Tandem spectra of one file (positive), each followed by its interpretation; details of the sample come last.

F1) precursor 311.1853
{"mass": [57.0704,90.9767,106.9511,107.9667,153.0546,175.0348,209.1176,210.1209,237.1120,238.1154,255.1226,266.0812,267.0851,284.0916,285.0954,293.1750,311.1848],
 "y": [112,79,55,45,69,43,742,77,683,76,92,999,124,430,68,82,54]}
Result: Ion formula probably C17H27O5+. A better scan would help confirm this. Some main peaks are unassigned, so the spectrum may be mixed. Eluted at 5.6 min.

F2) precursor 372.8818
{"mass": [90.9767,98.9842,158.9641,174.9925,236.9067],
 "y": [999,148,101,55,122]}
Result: Reads as inorganic or metal-containing ion. Eluted at 5.6 min.

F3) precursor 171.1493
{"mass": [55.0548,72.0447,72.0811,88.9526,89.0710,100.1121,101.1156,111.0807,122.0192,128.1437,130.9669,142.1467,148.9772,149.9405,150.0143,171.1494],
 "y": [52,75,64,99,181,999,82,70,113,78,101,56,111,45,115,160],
 "assignment": ["C4H7+ (C5H12N2O lost)","C3H6NO+ (C6H13N lost)","C4H10N+ (C5H9NO lost)","","C3H9N2O+ (C6H10 lost)","C6H14N+ (C3H5NO lost)","","C7H11O+ (C2H8N2 lost)","","C8H18N+ (HNCO lost)","","","","","","C9H19N2O+ (precursor)"]}
Result: Ion C9H19N2O+, likely [M+H]+ of C9H18N2O; structure open. Eluted at 5.6 min.

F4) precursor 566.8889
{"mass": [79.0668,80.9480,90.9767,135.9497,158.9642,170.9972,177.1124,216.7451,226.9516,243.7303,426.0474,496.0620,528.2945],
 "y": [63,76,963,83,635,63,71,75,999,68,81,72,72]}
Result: Reads as inorganic or metal-containing ion. Eluted at 5.5 min.

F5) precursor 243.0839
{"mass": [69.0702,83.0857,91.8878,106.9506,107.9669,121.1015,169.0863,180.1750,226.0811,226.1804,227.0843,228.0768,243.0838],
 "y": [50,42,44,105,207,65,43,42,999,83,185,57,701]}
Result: Formula candidates: C15H15OS+ 0.84. Eluted at 5.5 min.

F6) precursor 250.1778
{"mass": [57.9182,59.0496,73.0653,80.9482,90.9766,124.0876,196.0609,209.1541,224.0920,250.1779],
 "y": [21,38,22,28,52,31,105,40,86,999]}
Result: Ion formula C13H25NNaO2+; adduct and structure open. Another ion of the same compound would help confirm this. Eluted at 5.5 min.

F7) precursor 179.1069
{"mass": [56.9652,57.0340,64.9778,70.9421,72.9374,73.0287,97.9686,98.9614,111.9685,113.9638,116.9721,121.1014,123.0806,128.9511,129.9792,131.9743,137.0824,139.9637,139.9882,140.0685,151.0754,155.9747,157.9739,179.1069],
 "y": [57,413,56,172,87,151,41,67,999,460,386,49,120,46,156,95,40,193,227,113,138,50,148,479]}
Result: Ion formula C11H15O2+; adduct and structure open. A better scan would help confirm this. Some main peaks are unassigned, so the spectrum may be mixed. Eluted at 5.6 min.

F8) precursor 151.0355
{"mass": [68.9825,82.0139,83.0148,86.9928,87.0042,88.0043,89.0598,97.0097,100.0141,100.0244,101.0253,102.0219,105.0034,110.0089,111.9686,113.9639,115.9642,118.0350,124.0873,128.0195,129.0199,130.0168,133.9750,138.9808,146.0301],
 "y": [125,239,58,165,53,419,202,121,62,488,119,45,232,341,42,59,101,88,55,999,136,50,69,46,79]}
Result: Reads as magnesium adduct ion (MgC5H7N2O2+). A better scan would help confirm this. Eluted at 5.6 min.

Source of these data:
Mass spectrometer: Q Exactive
Study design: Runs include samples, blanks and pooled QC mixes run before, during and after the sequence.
Sample: run type: pooled QC; method: start of sequence
Study: Laboratory UC Berkeley Metabolomics
Tags: metabolomics, LC/MS
